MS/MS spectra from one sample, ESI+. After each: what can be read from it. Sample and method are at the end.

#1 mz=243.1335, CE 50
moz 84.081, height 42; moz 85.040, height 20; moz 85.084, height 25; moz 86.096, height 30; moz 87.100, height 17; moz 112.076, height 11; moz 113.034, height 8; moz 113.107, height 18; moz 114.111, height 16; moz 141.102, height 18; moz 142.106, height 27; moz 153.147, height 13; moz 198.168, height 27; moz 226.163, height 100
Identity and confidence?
Ion formula C11H19N2O4+; adduct and structure open. This scan alone may not settle the call. Some main peaks are unassigned, so the spectrum may be mixed. The spectrum may be mixed. RT = 250 s

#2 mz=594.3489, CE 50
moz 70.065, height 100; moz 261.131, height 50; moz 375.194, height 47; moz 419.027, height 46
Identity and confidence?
Ion formula probably C29H48N5O8+. Another ion of the same compound would help confirm this. RT = 250 s

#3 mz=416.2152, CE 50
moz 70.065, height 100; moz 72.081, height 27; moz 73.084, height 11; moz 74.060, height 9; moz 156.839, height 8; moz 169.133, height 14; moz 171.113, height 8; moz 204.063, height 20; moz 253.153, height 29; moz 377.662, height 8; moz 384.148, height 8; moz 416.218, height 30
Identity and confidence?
C20H31N3NaO5+; most likely C20H31N3O5 as [M+Na]+. No structure assigned. Likely class: Polypeptides. (p = 0.85). RT = 250 s.
Peak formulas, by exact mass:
416.218 precursor
253.153 C11H22N2NaO3+
204.063 C9H11NNaO3+
171.113 C8H15N2O2+
169.133 C9H17N2O+
74.060 C3H8NO+
72.081 C4H10N+
70.065 C4H8N+

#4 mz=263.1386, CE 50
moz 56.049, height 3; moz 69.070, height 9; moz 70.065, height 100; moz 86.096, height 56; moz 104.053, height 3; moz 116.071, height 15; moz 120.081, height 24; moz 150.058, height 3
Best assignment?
Ion formula probably C14H19N2O3+. This scan alone may not settle the call. (p = 0.79) The spectrum may be mixed. RT = 250 s.
Peak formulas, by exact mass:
120.081 C8H10N+
116.071 C5H10NO2+
86.096 C5H12N+
70.065 C4H8N+
69.070 C5H9+

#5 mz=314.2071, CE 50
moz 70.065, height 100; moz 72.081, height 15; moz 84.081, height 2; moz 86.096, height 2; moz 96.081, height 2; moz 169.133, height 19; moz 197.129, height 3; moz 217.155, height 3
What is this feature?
Tentatively Pro-Val-Val, CC(C)C(NC(=O)C(NC(=O)C1CCCN1)C(C)C)C(=O)O or a related isomer (C15H27N3O4, [M+H]+). (p = 0.67). RT = 251 s.
Structure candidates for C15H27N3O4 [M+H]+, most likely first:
Pro-Val-Val, CC(C)C(NC(=O)C(NC(=O)C1CCCN1)C(C)C)C(=O)O (67%)
not listed (33%)
Peak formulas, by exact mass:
169.133 C9H17N2O+
72.081 C4H10N+
70.065 C4H8N+

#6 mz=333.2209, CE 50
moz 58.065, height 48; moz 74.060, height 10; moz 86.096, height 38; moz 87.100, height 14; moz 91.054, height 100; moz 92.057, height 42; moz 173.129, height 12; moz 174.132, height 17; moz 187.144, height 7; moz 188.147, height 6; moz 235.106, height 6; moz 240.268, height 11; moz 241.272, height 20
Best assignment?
C15H30N3O5+; most likely C15H29N3O5 as [M+H]+. No structure assigned. Likely class: Carboxylic acids and derivatives. The selected precursor is its M+1 isotope peak. (p = 0.93) The spectrum may be mixed. RT = 251 s

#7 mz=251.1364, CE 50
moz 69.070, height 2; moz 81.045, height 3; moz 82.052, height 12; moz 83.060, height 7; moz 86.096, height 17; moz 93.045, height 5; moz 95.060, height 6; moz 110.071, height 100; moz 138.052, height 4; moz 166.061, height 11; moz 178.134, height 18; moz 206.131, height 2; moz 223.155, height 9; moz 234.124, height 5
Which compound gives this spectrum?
Ion formula C11H20N2NaO3+; adduct and structure open. Another ion of the same compound would help confirm this. The spectrum may be mixed. RT = 251 s

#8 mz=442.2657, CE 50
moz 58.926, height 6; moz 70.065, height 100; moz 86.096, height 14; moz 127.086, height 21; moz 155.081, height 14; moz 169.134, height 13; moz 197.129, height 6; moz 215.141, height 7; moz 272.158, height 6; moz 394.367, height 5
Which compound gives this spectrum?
Tentatively CC(C)CC(N)C(=O)N1CCCC1C(=O)NCC(=O)NC(C(=O)NCC(=O)O)C(C)C or a related isomer (C20H35N5O6, [M+H]+). Likely class: Polypeptides. (p = 0.51). RT = 251 s.
Peak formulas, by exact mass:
197.129 C10H17N2O2+
169.134 C9H17N2O+
155.081 C7H11N2O2+
127.086 C6H11N2O+
86.096 C5H12N+
70.065 C4H8N+

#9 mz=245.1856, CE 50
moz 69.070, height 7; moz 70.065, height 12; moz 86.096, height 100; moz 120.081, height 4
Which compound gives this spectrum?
Tentatively H-Leu-Ile-OH, CCC(C)C(NC(=O)C(N)CC(C)C)C(=O)O or a related isomer (C12H24N2O3, [M+H]+). Likely class: Carboxylic acids and derivatives. (p = 0.57). RT = 251 s.
Peak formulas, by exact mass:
86.096 C5H12N+
70.065 C4H8N+
69.070 C5H9+

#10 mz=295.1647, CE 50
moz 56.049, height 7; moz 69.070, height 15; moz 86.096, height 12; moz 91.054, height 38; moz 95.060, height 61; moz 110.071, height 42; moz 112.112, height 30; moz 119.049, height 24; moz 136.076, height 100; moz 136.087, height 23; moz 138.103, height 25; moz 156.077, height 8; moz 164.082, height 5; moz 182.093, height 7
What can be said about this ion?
Tentatively H-Tyr-Ile-OH, CCC(C)C(NC(=O)C(N)Cc1ccc(O)cc1)C(=O)O or a related isomer (C15H22N2O4, [M+H]+). Likely class: Carboxylic acids and derivatives. (p = 0.61). RT = 251 s.
Structure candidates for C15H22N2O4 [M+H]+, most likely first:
H-Tyr-Ile-OH, CCC(C)C(NC(=O)C(N)Cc1ccc(O)cc1)C(=O)O (25%)
H-Tyr-Leu-OH, CC(C)CC(NC(=O)C(N)Cc1ccc(O)cc1)C(=O)O (7%)
not listed (68%)
Peak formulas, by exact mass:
136.087 C9H12O+•
136.076 C8H10NO+
119.049 C8H7O+
112.112 C7H14N+
95.060 C5H7N2+
91.054 C7H7+
86.096 C5H12N+
69.070 C5H9+
56.049 C3H6N+

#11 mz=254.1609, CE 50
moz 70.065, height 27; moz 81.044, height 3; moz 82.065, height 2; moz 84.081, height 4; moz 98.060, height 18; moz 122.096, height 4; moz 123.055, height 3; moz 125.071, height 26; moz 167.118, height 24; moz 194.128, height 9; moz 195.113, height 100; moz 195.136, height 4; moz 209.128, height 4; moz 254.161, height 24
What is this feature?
Tentatively Verpacamide A, NC(N)=NCCCC1NC(=O)C2CCCN2C1=O or a related isomer (C11H19N5O2, [M+H]+). Likely class: Carboxylic acids and derivatives. (p = 0.66). RT = 252 s.
Structure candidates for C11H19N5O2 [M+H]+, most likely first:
Verpacamide A, NC(N)=NCCCC1NC(=O)C2CCCN2C1=O (66%)
not listed (34%)
Peak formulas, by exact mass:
254.161 precursor
195.113 C10H15N2O2+ (CH5N3 lost)
194.128 C10H16N3O+ (CH4N2O lost)
167.118 C9H15N2O+ (C2H5N3O lost)
125.071 C6H9N2O+
98.060 C5H8NO+
70.065 C4H8N+

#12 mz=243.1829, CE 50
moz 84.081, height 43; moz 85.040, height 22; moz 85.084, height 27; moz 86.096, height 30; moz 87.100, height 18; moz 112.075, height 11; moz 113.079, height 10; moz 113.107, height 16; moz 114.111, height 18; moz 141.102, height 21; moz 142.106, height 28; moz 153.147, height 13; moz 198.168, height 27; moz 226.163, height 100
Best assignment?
Low-mass fragments fit 141.102 C7H13N2O+, 113.107 C6H13N2+, 112.075 C6H10NO+, 86.096 C5H12N+, 85.040 C3H5N2O+, 84.081 C5H10N+. Often a marker: 86.096 (leucine or isoleucine immonium), 84.081 (lysine or pipecolate immonium); isomers are possible. The spectrum may be mixed. RT = 252 s

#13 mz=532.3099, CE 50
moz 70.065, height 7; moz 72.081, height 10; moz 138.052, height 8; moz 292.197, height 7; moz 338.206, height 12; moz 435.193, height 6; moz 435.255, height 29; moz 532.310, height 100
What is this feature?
Ion formula C25H43N5NaO6+; adduct and structure open. RT = 252 s

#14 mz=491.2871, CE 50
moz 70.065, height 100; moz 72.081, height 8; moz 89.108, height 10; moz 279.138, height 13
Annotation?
C25H39N4O6+; most likely C25H38N4O6 as [M+H]+. No structure assigned. This scan alone may not settle the call. (p = 0.92). RT = 252 s.
Structure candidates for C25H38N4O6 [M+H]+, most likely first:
CC(C)CC(NC(=O)C(N)C(C)C)C(=O)N1CCCC1C(=O)NC(Cc1ccc(O)cc1)C(=O)O (in silico) (7%)
CCC(C)C(NC(=O)C(N)C(C)C)C(=O)N1CCCC1C(=O)NC(Cc1ccc(O)cc1)C(=O)O (in silico) (4%)
not listed (89%)
Peak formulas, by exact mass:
89.108 C4H13N2+
72.081 C4H10N+
70.065 C4H8N+

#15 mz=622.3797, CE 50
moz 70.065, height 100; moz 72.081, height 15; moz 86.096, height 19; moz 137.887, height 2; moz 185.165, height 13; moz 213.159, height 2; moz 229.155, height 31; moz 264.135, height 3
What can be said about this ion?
Low-mass fragments fit 86.096 C5H12N+, 72.081 C4H10N+, 70.065 C4H8N+. Often a marker: 86.096 (leucine or isoleucine immonium), 70.065 (proline immonium); isomers are possible. RT = 252 s

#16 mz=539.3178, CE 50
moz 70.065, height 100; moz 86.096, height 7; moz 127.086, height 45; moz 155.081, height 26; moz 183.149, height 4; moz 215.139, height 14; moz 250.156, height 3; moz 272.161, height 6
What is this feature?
Tentatively CCC(C)C(NC(=O)C1CCCN1C(=O)CN)C(=O)NCC(=O)N1CCCC1C(=O)NC(C(=O)O)C(C)C or a related isomer (C25H42N6O7, [M+H]+). Likely class: Polypeptides. (p = 0.52). RT = 252 s.
Structure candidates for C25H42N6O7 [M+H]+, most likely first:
CCC(C)C(NC(=O)C1CCCN1C(=O)CN)C(=O)NCC(=O)N1CCCC1C(=O)NC(C(=O)O)C(C)C (24%)
CC(C)CC(NC(=O)C1CCCN1C(=O)CN)C(=O)NCC(=O)N1CCCC1C(=O)NC(C(=O)O)C(C)C (in silico) (5%)
not listed (71%)
Peak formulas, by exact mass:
272.161 C12H22N3O4+
215.139 C10H19N2O3+
183.149 C10H19N2O+
155.081 C7H11N2O2+
127.086 C6H11N2O+
86.096 C5H12N+
70.065 C4H8N+

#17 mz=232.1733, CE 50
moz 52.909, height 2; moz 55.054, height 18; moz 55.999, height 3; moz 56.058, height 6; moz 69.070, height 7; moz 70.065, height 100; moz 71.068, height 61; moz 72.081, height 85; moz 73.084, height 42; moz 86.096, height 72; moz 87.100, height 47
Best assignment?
Tentatively ValylIsoleucine, CCC(C)C(NC(=O)C(N)C(C)C)C(=O)O or a related isomer (C11H22N2O3, [M+H]+). Likely class: Carboxylic acids and derivatives. The selected precursor is its M+1 isotope peak. (p = 0.51). RT = 252 s

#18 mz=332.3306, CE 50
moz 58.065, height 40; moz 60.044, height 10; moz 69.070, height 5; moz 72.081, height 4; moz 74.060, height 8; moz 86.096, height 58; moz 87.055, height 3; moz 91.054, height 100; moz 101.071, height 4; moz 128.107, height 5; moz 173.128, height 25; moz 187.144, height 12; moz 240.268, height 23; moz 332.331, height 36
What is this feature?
Likely Benzyl-dimethyl-tetradecylammonium, CCCCCCCCCCCCCC[N+](C)(C)Cc1ccccc1 or a close isomer (C23H42N, [M]+). Likely class: Benzene and substituted derivatives. (p = 0.79) The spectrum may be mixed. RT = 252 s.
Structure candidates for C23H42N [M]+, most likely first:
Benzyl-dimethyl-tetradecylammonium, CCCCCCCCCCCCCC[N+](C)(C)Cc1ccccc1 (79%)
benzyl-dodecyl-diethylazanium, CCCCCCCCCCCC[N+](CC)(CC)Cc1ccccc1 (7%)
not listed (14%)
Peak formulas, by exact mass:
332.331 precursor
240.268 C16H34N+ (C7H8 lost)
91.054 C7H7+
86.096 C5H12N+
69.070 C5H9+
58.065 C3H8N+

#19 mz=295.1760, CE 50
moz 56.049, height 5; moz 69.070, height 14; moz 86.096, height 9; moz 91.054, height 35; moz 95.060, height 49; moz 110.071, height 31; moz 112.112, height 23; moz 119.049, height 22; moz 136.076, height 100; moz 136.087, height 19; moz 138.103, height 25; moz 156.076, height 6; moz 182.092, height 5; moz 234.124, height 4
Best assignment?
Ion formula probably C14H23N4O3+. (p = 0.64) The spectrum may be mixed. RT = 252 s.
Peak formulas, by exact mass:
234.124 C12H16N3O2+ (C2H7NO lost)
182.092 C8H12N3O2+
156.076 C6H10N3O2+
138.103 C7H12N3+
136.087 C7H10N3+
136.076 C8H10NO+
119.049 C8H7O+
112.112 C7H14N+
110.071 C5H8N3+
95.060 C5H7N2+
91.054 C7H7+
86.096 C5H12N+
69.070 C5H9+
56.049 C3H6N+

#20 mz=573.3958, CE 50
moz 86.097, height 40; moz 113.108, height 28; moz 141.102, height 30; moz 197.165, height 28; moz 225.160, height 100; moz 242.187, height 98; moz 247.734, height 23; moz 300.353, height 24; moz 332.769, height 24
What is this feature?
Low-mass fragments fit 141.102 C7H13N2O+, 113.108 C6H13N2+, 86.097 C5H12N+. Often a marker: 86.097 (leucine or isoleucine immonium); isomers are possible. Tentative formulas, best first: C27H53N6O7+ 0.23. RT = 253 s

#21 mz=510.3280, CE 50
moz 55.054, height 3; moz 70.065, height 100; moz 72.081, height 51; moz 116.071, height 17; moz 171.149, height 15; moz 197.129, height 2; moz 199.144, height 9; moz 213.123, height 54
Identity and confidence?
Tentatively CC(C)C(N)C(=O)NC(C(=O)NC(C(=O)N1CCCC1C(=O)N1CCCC1C(=O)O)C(C)C)C(C)C or a related isomer (C25H43N5O6, [M+H]+). Likely class: Polypeptides. (p = 0.53). RT = 253 s.
Structure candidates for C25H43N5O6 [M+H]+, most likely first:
CC(C)C(N)C(=O)NC(C(=O)NC(C(=O)N1CCCC1C(=O)N1CCCC1C(=O)O)C(C)C)C(C)C (47%)
not listed (53%)
Peak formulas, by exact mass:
213.123 C10H17N2O3+
199.144 C10H19N2O2+
171.149 C9H19N2O+
116.071 C5H10NO2+
72.081 C4H10N+
70.065 C4H8N+

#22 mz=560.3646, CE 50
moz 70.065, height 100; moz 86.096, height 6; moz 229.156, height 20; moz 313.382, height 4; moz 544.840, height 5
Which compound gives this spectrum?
Low-mass fragments fit 86.096 C5H12N+, 70.065 C4H8N+. Often a marker: 70.065 (proline immonium); isomers are possible. RT = 253 s

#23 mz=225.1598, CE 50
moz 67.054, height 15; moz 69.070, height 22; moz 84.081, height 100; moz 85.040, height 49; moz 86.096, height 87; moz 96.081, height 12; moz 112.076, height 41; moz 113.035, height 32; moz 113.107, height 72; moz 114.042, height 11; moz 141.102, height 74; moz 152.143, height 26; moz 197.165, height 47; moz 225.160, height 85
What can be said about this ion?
C12H21N2O2+; most likely C12H20N2O2 as [M+H]+. No structure assigned. (p = 0.80). RT = 253 s.
Peak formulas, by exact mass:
225.160 precursor
197.165 C11H21N2O+ (CO lost)
152.143 C10H18N+ (C2H3NO2 lost)
141.102 C7H13N2O+ (C5H8O lost)
113.107 C6H13N2+
113.035 C4H5N2O2+
112.076 C6H10NO+
96.081 C6H10N+
86.096 C5H12N+
85.040 C3H5N2O+
84.081 C5H10N+
69.070 C5H9+
67.054 C5H7+

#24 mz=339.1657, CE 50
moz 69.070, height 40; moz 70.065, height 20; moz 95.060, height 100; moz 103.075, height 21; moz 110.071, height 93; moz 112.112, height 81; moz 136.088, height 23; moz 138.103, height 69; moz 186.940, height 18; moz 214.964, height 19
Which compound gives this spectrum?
Ion formula probably C15H23N4O5+. Likely class: Carboxylic acids and derivatives. (p = 0.73). RT = 254 s.
Peak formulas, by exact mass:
138.103 C7H12N3+
136.088 C7H10N3+
112.112 C7H14N+
110.071 C5H8N3+
103.075 C5H11O2+
95.060 C5H7N2+
70.065 C4H8N+
69.070 C5H9+

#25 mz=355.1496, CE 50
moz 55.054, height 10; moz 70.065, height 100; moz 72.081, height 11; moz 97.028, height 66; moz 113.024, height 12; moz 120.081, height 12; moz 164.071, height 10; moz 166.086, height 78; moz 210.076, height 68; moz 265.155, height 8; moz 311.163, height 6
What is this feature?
C16H23N2O7+; most likely C16H22N2O7 as [M+H]+. No structure assigned. Likely class: Carboxylic acids and derivatives. (p = 0.88). RT = 254 s.
Peak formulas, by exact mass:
265.155 C14H21N2O3+ (C2H2O4 lost)
210.076 C10H12NO4+
166.086 C9H12NO2+
164.071 C9H10NO2+
120.081 C8H10N+
113.024 C5H5O3+
97.028 C5H5O2+
72.081 C4H10N+
70.065 C4H8N+
55.054 C4H7+

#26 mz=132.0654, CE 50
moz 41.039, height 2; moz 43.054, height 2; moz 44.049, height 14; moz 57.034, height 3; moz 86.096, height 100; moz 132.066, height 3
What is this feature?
Ion formula C5H10NO3+; adduct and structure open. Some main peaks are unassigned, so the spectrum may be mixed. The spectrum may be mixed. RT = 254 s

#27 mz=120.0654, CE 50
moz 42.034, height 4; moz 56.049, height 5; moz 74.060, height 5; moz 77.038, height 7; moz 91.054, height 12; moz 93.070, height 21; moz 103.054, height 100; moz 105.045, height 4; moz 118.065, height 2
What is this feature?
Ion formula C4H10NO3+; adduct and structure open. The spectrum may be mixed. RT = 254 s

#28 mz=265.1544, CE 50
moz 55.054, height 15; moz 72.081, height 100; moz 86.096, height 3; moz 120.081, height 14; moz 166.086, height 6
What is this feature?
Likely Valylphenylalanine, CC(C)C(N)C(=O)NC(Cc1ccccc1)C(=O)O or a close isomer (C14H20N2O3, [M+H]+). Likely class: Carboxylic acids and derivatives. (p = 0.86). RT = 255 s.
Structure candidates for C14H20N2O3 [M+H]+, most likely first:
Valylphenylalanine, CC(C)C(N)C(=O)NC(Cc1ccccc1)C(=O)O (44%)
not listed (56%)
Peak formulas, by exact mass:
166.086 C9H12NO2+ (C5H9NO lost)
120.081 C8H10N+
72.081 C4H10N+
55.054 C4H7+

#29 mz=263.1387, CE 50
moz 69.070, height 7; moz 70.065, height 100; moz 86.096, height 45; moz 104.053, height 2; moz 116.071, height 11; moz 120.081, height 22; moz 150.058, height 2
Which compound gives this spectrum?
Ion formula probably C14H19N2O3+. This scan alone may not settle the call. (p = 0.79). RT = 255 s.
Peak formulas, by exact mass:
120.081 C8H10N+
116.071 C5H10NO2+
86.096 C5H12N+
70.065 C4H8N+
69.070 C5H9+

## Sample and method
Sample origin: Escherichia coli
MS platform: Thermo Orbitrap Exploris 240
This injection: strain: clinical isolate; material: culture supernatant; dose: 4x MIC; time: 2 h
Data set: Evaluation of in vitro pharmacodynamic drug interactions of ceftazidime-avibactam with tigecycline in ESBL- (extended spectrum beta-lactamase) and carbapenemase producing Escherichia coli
